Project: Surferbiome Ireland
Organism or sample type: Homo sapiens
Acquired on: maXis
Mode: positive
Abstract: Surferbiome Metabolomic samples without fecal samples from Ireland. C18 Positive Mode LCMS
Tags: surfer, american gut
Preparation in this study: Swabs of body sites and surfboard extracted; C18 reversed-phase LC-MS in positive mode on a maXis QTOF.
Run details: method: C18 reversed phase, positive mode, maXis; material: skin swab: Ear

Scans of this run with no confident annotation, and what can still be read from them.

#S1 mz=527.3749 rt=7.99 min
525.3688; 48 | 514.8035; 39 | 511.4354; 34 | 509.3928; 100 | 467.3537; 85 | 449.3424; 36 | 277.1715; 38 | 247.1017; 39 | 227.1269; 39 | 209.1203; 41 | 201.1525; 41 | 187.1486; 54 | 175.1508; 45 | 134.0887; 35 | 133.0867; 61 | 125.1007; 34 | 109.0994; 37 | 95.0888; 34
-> Tentative composition C33H51O5+. Much of the strong signal is not assigned to this ion.

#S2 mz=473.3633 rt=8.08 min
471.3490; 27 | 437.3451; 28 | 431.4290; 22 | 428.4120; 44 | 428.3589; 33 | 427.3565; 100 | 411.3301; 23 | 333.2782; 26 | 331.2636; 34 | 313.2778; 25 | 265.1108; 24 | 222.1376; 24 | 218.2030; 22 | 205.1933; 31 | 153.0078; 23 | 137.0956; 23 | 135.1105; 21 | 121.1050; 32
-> Ion formula C30H49O4+; adduct and structure open. Much of the strong signal is not assigned to this ion.

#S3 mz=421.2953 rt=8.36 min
419.3459; 8 | 384.3270; 7 | 383.3268; 9 | 379.2068; 6 | 293.1073; 9 | 256.2338; 25 | 255.2315; 100 (C16H31O2+) | 240.1829; 6 | 237.0509; 11 | 223.1222; 6 | 198.9994; 8 | 180.9875; 14 | 169.1360; 6 | 150.0625; 16 | 149.1338; 6 | 149.0595; 82 (C9H9O2+) | 145.8713; 7 | 87.0462; 6
-> Tentative composition C25H41O5+. Confidence 0.80.
